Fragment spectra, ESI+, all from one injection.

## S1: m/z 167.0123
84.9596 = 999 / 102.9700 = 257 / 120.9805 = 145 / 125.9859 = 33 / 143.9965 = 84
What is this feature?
Likely inorganic or metal-containing ion. RT 3.6 min.

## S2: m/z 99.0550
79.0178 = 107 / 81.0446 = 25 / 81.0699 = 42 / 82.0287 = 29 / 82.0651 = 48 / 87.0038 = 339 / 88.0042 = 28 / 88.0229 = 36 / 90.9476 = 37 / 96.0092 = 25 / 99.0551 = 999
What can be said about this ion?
Ion formula probably C4H7N2O+. RT 3.1 min.

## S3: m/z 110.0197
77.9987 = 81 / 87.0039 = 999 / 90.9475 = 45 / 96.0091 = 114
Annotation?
Likely magnesium adduct ion: MgC2H4N3O+. RT 3.2 min.

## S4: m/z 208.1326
84.9596 = 364 / 102.9701 = 93 / 120.0805 = 999 "C8H10N+ (loss of C4H8O2)" / 120.9804 = 41 / 125.9859 = 70 / 143.9965 = 193 / 208.1323 = 182 "C12H18NO2+ (precursor)"
What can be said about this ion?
Ion formula probably C12H18NO2+. RT 3.4 min.

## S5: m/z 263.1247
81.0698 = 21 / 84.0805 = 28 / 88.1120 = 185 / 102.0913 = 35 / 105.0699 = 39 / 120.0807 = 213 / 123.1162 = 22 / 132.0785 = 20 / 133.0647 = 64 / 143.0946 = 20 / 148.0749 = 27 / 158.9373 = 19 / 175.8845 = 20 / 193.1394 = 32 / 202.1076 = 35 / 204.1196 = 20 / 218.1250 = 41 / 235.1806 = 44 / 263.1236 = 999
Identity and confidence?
Fragments with one fitting formula: 123.1162 C9H15+, 120.0807 C8H10N+, 105.0699 C8H9+, 102.0913 C5H12NO+, 88.1120 C5H14N+, 84.0805 C5H10N+, 81.0698 C6H9+. Possible markers: 120.0807 (phenylalanine immonium). No formula scored well. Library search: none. RT 3.4 min.

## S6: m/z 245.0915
80.0495 = 69 "C5H6N+" / 86.0963 = 14 / 98.0598 = 15 "C5H8NO+" / 100.0391 = 27 "C4H6NO2+" / 118.0649 = 14 "C8H8N+" / 120.0806 = 104 "C8H10N+" / 126.0540 = 11 "C6H8NO2+" / 130.0650 = 28 "C9H8N+" / 132.0806 = 27 "C9H10N+" / 135.0549 = 33 "C7H7N2O+" / 136.0627 = 12 "C7H8N2O+•" / 144.0804 = 13 "C10H10N+" / 173.0579 = 68 / 177.1015 = 14 / 181.0968 = 13 / 187.0862 = 38 "C11H11N2O+ (loss of C2H2O2)" / 188.1063 = 77 / 199.0862 = 65 "C12H11N2O+ (loss of CH2O2)" / 200.1063 = 15 / 203.1168 = 9 / 217.1315 = 9 / 227.0826 = 9 / 227.1169 = 61 / 227.1536 = 10 / 228.1003 = 21 / 228.1378 = 11 / 230.0791 = 39 / 245.0919 = 999 "C13H13N2O3+ (precursor)"
What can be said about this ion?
Ion formula probably C13H13N2O3+. RT 2.9 min.

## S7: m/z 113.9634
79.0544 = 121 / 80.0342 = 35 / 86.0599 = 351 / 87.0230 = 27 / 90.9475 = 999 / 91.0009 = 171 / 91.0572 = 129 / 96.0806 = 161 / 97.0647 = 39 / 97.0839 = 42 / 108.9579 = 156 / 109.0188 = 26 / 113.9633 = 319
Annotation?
No formula scored well. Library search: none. RT 3.0 min.

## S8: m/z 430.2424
81.0698 = 72 "C6H9+" / 84.0807 = 61 "C5H10N+ tetrahydropyridinium (piperidine type)" / 99.0438 = 56 "C5H7O2+" / 102.0911 = 74 "C5H12NO+" / 115.0386 = 98 "C5H7O3+ from *C(=O)CCC(=O)OC" / 123.1164 = 229 "C9H15+" / 159.0648 = 247 "C7H11O4+ from *CCOC(=O)CCC(=O)OC" / 176.0912 = 41 "C7H14NO4+" / 216.1226 = 999 "C10H18NO4+" / 242.1381 = 42 "C12H20NO4+" / 430.2426 = 345 "C21H36NO8+ (precursor)"
Which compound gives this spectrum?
Likely COC(=O)CCC(=O)OCCN1C(C)(C)CC(OC(=O)CCC(=O)OC)CC1(C)C (C21H35NO8, [M+H]+). RT 2.4 min.
Chance of each structure for C21H35NO8 [M+H]+: COC(=O)CCC(=O)OCCN1C(C)(C)CC(OC(=O)CCC(=O)OC)CC1(C)C: 0.78 | something else: 0.22

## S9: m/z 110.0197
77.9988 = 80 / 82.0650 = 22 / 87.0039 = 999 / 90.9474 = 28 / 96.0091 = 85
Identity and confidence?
Likely magnesium adduct ion: MgC2H4N3O+. A better scan would help confirm this. RT 2.4 min.

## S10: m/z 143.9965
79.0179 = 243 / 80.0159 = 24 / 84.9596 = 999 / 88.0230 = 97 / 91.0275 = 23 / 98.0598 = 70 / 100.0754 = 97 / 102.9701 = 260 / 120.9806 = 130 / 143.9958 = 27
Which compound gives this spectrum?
Likely calcium adduct ion: CaC3H6NO3+. RT 3.1 min.

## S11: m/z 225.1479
81.0700 = 318 "C6H9+" / 83.0856 = 102 "C6H11+" / 93.0696 = 91 "C7H9+" / 95.0854 = 415 "C7H11+" / 97.1012 = 94 "C7H13+" / 105.0333 = 148 "C7H5O+" / 107.0854 = 256 "C8H11+" / 109.0645 = 153 "C7H9O+" / 109.1010 = 302 "C8H13+" / 111.0803 = 104 "C7H11O+" / 113.0959 = 83 "C7H13O+" / 119.0859 = 123 "C9H11+" / 121.1011 = 259 "C9H13+" / 123.0799 = 195 "C8H11O+" / 123.1163 = 88 "C9H15+" / 137.0959 = 85 "C9H13O+ (loss of C4H8O2)" / 137.1322 = 531 "C10H17+ (loss of C3H4O3)" / 141.0905 = 307 "C8H13O2+ (loss of C5H8O)" / 147.1166 = 109 "C11H15+ (loss of C2H6O3)" / 156.9759 = 143 / 161.1325 = 141 "C12H17+ (loss of CH2O2 + H2O)" / 165.0698 = 363 / 165.1276 = 523 "C11H17O+ (loss of C2H4O2)" / 183.0918 = 89 / 189.1274 = 94 "C13H17O+ (loss of 2 H2O)" / 197.0948 = 999 / 207.0553 = 132 / 207.1378 = 281 "C13H19O2+ (loss of H2O)"
Best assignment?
The ion is C13H21O3+. RT 3.4 min.

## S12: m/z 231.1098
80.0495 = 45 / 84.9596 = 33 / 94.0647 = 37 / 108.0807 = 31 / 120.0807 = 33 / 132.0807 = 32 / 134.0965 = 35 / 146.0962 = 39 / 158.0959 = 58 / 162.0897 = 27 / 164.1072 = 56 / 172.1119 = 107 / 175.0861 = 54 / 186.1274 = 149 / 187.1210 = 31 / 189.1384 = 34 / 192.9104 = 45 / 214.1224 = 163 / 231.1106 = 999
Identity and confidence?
The ion is C11H16N2NaO2+. This ion alone may not settle the call. RT 3.4 min.

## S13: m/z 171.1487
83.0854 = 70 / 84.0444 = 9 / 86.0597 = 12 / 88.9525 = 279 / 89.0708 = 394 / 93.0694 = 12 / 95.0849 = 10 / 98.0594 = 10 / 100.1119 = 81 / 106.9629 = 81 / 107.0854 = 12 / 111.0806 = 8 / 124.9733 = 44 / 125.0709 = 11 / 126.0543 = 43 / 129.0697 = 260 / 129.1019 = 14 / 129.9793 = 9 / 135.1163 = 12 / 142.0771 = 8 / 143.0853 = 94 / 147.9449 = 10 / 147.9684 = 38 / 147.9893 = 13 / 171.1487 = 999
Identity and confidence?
Likely formula C9H18N2O ([M+H]+, ion C9H19N2O+). RT 3.2 min.

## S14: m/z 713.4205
81.0698 = 91 "C6H9+" / 84.0807 = 293 "C5H10N+" / 95.0853 = 22 / 99.0438 = 58 "C5H7O2+" / 102.0911 = 93 "C5H12NO+" / 110.0962 = 21 / 115.0387 = 95 "C5H7O3+" / 123.1165 = 316 "C9H15+" / 159.0649 = 279 "C7H11O4+" / 166.1587 = 91 "C11H20N+" / 202.1069 = 80 "C9H16NO4+" / 216.1227 = 999 "C10H18NO4+" / 242.1380 = 59 "C12H20NO4+" / 285.1801 = 81 "C14H25N2O4+" / 298.2002 = 348 "C16H28NO4+" / 324.2157 = 22 / 499.3006 = 120 "C25H43N2O8+" / 713.4207 = 350 "C36H61N2O12+ (precursor)"
Which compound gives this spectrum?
Ion formula probably C36H61N2O12+. RT 2.5 min.

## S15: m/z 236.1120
84.9598 = 20 / 88.1120 = 79 / 107.0489 = 108 "C7H7O+" / 117.0544 = 25 / 159.0648 = 999 "C7H11O4+ (loss of C2H7NO2)" / 190.1218 = 22 / 218.1169 = 36 / 218.1528 = 25
What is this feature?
Likely triacetin, CC(=O)OCC(COC(C)=O)OC(C)=O (C9H14O6, [M+NH4]+). RT 3.1 min.
Chance of each structure for C9H14O6 [M+NH4]+: triacetin, CC(=O)OCC(COC(C)=O)OC(C)=O: 0.80 | 1,1-diacetyloxypropan-2-yl acetate, CC(=O)OC(C)C(OC(C)=O)OC(C)=O: 0.04 | something else: 0.16

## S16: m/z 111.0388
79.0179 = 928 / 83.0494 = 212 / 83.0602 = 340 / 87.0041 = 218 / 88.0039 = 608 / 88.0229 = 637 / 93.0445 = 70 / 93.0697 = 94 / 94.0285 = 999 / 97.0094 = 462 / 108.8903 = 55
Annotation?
No formula scored well. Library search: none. RT 3.1 min.

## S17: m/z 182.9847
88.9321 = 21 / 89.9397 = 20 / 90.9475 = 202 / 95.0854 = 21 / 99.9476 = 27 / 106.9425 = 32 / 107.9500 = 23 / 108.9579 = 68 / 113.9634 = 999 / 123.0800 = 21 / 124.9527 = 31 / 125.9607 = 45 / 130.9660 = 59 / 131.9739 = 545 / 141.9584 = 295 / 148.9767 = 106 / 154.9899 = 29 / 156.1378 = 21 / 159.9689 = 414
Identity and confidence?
Likely inorganic or metal-containing ion. RT 2.9 min.

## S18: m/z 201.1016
86.0963 = 154 / 88.1119 = 35 / 91.0540 = 73 "C7H7+" / 105.0695 = 5 / 109.0760 = 6 / 110.0835 = 17 / 114.0549 = 10 / 118.0648 = 81 "C8H8N+ (loss of C4H5NO)" / 123.0547 = 30 "C6H7N2O+ (loss of C6H6)" / 131.9738 = 15 / 137.0956 = 6 / 145.0749 = 6 / 149.9848 = 5 / 158.0965 = 22 "C11H12N+ (loss of HNCO)" / 159.0911 = 13 "C10H11N2+ (loss of C2H2O)" / 159.9684 = 7 / 160.0753 = 6 "C10H10NO+ (loss of C2H3N)" / 173.1069 = 19 "C11H13N2+ (loss of CO)" / 174.1271 = 39 / 177.9787 = 13 / 184.0753 = 7 "C12H10NO+ (loss of NH3)" / 184.1113 = 5 / 186.0780 = 12 / 186.1140 = 6 / 201.1016 = 999 "C12H13N2O+ (precursor)"
What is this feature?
Likely formula C12H12N2O ([M+H]+, ion C12H13N2O+). RT 2.4 min.

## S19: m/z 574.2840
81.0698 = 165 "C6H9+" / 84.0807 = 172 "C5H10N+" / 86.0963 = 35 / 95.0851 = 33 / 99.0439 = 285 "C5H7O2+" / 102.0912 = 135 "C5H12NO+" / 115.0386 = 130 "C5H7O3+" / 123.1165 = 444 "C9H15+" / 145.0495 = 65 "C6H9O4+" / 159.0649 = 997 "C7H11O4+" / 176.0912 = 48 "C7H14NO4+" / 216.1227 = 999 "C10H18NO4+" / 242.1384 = 43 "C12H20NO4+" / 320.1332 = 50 "C13H22NO8+" / 360.1646 = 877 "C16H26NO8+" / 386.1820 = 52 "C18H28NO8+" / 574.2847 = 553 "C27H44NO12+ (precursor)"
Annotation?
Ion formula probably C27H44NO12+. RT 2.9 min.

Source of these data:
Organism: Homo sapiens
Instrument: Q Exactive
Preparation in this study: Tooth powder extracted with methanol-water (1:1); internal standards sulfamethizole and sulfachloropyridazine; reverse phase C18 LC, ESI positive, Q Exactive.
Clinical group: no disease reported
Extract: methanol-water (1:1)
Material: tooth powder
Method: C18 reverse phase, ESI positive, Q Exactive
Project: phase2 1000 teeth
